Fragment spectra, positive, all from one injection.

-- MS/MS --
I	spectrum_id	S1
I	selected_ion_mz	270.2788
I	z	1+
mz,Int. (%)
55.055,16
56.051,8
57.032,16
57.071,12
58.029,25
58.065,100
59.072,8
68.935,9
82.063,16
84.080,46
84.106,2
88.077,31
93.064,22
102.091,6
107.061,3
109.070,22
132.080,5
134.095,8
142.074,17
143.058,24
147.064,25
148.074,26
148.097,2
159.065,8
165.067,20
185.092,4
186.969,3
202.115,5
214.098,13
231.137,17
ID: C17H36NO+; most likely C17H35NO as [M+H]+. No structure assigned. Retention 452 s.

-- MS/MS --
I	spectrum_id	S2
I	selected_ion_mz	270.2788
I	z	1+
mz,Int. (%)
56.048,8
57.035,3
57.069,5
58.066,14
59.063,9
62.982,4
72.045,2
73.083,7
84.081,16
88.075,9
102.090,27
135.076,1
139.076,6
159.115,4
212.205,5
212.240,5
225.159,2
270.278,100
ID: Best ion formula, uncertain: C17H36NO+. Retention 453 s.

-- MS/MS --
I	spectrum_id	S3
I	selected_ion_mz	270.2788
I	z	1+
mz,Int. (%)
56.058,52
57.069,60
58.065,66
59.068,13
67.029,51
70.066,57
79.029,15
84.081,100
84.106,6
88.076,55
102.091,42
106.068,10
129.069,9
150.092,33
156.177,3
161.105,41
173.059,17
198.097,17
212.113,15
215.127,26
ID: Best ion formula, uncertain: C17H36NO+. Retention 453 s.

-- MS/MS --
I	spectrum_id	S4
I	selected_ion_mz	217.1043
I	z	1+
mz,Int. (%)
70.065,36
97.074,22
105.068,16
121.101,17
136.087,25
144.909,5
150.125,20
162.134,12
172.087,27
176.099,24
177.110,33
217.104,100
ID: Small ions: 70.065 C4H8N+. Often a marker: 70.065 (proline immonium); isomers are possible. Retention 453 s.

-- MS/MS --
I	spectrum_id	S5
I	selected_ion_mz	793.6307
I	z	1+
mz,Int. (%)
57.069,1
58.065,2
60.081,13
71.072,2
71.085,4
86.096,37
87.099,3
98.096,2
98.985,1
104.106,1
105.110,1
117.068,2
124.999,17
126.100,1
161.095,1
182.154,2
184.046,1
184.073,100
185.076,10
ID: Small ions: 86.096 C5H12N+, 60.081 C3H10N+. Retention 454 s.

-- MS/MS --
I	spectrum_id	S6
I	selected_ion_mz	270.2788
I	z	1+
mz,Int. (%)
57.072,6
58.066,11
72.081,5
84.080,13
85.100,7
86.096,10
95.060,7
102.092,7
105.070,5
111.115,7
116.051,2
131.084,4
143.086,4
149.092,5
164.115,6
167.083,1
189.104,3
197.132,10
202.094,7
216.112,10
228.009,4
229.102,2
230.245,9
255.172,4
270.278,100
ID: Best ion formula, uncertain: C17H36NO+. Retention 454 s.

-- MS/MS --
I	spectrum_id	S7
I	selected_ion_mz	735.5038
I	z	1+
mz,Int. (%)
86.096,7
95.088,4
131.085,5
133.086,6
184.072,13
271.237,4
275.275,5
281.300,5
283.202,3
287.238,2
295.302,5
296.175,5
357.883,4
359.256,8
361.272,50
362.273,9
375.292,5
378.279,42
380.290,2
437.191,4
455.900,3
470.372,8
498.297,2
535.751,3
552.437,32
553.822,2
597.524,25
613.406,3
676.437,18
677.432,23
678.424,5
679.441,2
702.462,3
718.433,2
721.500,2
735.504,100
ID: A weak lead: SM 34:4;O3, C39H73N2O7P, [M+Na]+. A better scan would help confirm this. Estimated probability 0.63. Retention 455 s.
Annotated peaks: 86.096 C5H12N+; 131.085 C10H11+; 271.237 C15H31N2O2+; 378.279 C26H36NO+; 470.372 C25H54NNaO3P+; 735.504 C39H73N2NaO7P+ precursor

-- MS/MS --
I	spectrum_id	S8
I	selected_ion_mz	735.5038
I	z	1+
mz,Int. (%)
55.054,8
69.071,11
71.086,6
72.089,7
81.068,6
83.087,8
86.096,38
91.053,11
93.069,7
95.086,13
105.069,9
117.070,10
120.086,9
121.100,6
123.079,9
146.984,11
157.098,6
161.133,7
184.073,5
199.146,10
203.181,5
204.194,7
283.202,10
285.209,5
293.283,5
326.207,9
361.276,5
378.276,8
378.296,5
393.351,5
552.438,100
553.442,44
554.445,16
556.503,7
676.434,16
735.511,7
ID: C39H73N2NaO7P+; most likely C39H73N2O7P as [M+Na]+. No structure assigned. Class: Sphingolipids. A better scan would help confirm this. Estimated probability 0.85. Retention 455 s.
Annotated peaks: 55.054 C4H7+; 69.071 C5H9+; 71.086 C5H11+; 86.096 C5H12N+; 93.069 C7H9+; 95.086 C7H11+; 105.069 C8H9+; 117.070 C9H9+; 121.100 C9H13+; 123.079 C8H11O+; 146.984 C4H4O4P+; 293.283 C20H37O+; 378.296 C21H41NNaO3+; 676.434 C36H64NNaO7P+ (C3H9N lost); 735.511 C39H73N2NaO7P+ precursor

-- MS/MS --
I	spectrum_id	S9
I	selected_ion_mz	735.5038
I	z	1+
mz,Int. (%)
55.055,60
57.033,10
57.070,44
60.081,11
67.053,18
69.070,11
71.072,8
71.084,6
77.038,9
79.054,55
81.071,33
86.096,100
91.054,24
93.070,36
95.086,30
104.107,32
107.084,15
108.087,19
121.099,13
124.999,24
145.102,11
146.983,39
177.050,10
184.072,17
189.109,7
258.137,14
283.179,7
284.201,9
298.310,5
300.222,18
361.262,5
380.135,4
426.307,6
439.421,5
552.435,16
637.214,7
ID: A weak lead: SM 34:4;O3, C39H73N2O7P, [M+Na]+. Estimated probability 0.67. Retention 455 s.
Annotated peaks: 55.055 C4H7+; 57.033 C3H5O+; 57.070 C4H9+; 60.081 C3H10N+; 67.053 C5H7+; 69.070 C5H9+; 77.038 C6H5+; 79.054 C6H7+; 86.096 C5H12N+; 91.054 C7H7+; 93.070 C7H9+; 95.086 C7H11+; 104.107 C5H14NO+; 145.102 C11H13+; 146.983 C4H4O4P+; 284.201 C19H26NO+; 298.310 C19H40NO+

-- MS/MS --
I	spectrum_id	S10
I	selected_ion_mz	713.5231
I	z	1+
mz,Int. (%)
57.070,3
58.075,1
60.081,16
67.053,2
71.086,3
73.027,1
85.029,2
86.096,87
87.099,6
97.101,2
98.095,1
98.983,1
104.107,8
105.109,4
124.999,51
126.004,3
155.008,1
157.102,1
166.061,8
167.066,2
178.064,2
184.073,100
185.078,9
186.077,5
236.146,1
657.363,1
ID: Probably SM 34:4;O3, C39H73N2O7P, as [M+H]+. Another ion of the same compound would help confirm this. Estimated probability 0.77. Retention 455 s.
Annotated peaks: 60.081 C3H10N+; 86.096 C5H12N+; 104.107 C5H14NO+; 124.999 C2H6O4P+; 184.073 C5H15NO4P+

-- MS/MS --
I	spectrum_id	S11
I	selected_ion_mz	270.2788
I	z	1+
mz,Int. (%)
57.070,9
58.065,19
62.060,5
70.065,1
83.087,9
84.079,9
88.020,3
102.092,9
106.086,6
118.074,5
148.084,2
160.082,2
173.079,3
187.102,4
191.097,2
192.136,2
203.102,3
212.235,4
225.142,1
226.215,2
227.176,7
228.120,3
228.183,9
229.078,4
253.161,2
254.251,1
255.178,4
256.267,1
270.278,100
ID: Composition C17H36NO+; not identified further. Retention 455 s.

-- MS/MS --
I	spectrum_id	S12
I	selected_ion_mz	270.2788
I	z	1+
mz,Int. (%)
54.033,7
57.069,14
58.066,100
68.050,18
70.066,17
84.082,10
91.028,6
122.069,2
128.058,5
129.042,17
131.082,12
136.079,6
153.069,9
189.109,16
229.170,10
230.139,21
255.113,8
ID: Best ion formula, uncertain: C17H36NO+. Estimated probability 0.70. Retention 455 s.
Annotated peaks: 54.033 C3H4N+; 57.069 C4H9+; 58.066 C3H8N+; 68.050 C4H6N+; 70.066 C4H8N+; 84.082 C5H10N+ (C12H26O lost)

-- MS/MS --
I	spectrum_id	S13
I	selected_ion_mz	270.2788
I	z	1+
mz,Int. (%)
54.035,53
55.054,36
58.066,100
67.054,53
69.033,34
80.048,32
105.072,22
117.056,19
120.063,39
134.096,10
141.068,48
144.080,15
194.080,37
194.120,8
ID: Composition C17H36NO+; not identified further. A better scan would help confirm this. Retention 456 s.

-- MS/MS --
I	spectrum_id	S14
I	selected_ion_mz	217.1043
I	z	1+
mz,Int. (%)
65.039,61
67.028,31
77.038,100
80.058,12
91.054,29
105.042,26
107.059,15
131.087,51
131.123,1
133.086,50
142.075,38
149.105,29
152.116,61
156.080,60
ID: Small ions: 91.054 C7H7+, 77.038 C6H5+, 65.039 C5H5+. Often a marker: 91.054 (benzyl or tropylium); isomers are possible. Retention 456 s.

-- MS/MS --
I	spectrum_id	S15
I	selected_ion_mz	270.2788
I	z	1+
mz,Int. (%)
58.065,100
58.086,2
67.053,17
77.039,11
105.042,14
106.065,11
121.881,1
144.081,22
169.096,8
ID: Best ion formula, uncertain: C17H36NO+. Estimated probability 0.63. Retention 457 s.
Annotated peaks: 58.065 C3H8N+

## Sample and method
Organism: Tunicata
Acquired on: 6545 Q-TOF LC/MS
Preparation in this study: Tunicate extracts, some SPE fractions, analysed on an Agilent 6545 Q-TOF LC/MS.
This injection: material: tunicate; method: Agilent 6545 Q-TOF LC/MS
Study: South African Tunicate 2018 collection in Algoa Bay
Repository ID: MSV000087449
